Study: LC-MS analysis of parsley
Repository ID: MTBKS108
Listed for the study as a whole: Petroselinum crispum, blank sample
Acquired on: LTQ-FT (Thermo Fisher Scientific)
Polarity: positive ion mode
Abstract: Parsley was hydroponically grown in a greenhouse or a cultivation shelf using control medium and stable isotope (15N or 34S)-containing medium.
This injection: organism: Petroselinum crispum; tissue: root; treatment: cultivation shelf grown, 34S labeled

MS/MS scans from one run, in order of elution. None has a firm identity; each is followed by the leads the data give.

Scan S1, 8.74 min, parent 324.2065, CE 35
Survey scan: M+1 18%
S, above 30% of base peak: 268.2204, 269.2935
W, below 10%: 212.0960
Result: Best ion formula, uncertain: C20H26N3O+. This scan alone may not settle the call. Much of the strong signal is not assigned to this ion.

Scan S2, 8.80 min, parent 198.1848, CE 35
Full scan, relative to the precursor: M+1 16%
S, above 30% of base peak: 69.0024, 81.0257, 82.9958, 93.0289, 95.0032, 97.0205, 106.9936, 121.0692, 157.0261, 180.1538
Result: Best ion formula, uncertain: C12H24NO+. This scan alone may not settle the call. Much of the strong signal is not assigned to this ion.

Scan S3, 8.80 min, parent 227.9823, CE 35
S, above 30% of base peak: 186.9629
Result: Likely inorganic or metal-containing ion.

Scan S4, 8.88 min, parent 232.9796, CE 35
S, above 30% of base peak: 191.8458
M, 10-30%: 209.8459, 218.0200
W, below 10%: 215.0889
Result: Likely inorganic or metal-containing ion.

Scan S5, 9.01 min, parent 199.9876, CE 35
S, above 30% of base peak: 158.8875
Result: Likely inorganic or metal-containing ion.

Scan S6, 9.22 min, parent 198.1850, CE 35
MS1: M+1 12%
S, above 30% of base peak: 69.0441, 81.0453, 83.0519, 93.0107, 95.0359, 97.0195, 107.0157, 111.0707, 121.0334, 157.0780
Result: Best ion formula, uncertain: C12H24NO+. Much of the strong signal is not assigned to this ion.

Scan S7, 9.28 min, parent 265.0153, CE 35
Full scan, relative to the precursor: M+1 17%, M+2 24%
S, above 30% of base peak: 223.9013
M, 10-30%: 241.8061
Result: Likely inorganic or metal-containing ion.

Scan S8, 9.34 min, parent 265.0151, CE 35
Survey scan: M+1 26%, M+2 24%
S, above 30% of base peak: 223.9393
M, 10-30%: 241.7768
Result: Likely inorganic or metal-containing ion. This scan alone may not settle the call.

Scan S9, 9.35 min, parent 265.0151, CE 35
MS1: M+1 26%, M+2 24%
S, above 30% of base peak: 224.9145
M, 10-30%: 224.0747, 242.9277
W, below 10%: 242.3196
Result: Likely inorganic or metal-containing ion. This scan alone may not settle the call.

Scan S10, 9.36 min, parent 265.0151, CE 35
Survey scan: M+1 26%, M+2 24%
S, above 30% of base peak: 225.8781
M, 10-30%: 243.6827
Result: Likely inorganic or metal-containing ion. This scan alone may not settle the call.

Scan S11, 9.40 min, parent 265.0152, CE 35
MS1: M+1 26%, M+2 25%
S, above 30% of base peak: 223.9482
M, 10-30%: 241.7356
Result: Likely inorganic or metal-containing ion. This scan alone may not settle the call.

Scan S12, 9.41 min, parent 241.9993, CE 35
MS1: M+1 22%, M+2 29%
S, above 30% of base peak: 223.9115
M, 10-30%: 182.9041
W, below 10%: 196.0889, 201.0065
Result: Likely inorganic or metal-containing ion. This scan alone may not settle the call.

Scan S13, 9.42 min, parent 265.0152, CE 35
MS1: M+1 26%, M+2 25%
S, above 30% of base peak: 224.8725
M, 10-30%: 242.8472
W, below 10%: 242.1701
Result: Likely inorganic or metal-containing ion. This scan alone may not settle the call.

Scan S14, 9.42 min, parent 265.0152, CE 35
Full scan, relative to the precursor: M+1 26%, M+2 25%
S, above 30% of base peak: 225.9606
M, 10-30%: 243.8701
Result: Likely inorganic or metal-containing ion. This scan alone may not settle the call.

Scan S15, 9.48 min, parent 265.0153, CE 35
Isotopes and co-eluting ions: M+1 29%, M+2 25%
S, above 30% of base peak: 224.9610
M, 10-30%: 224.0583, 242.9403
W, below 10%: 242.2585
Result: Likely inorganic or metal-containing ion. This scan alone may not settle the call.
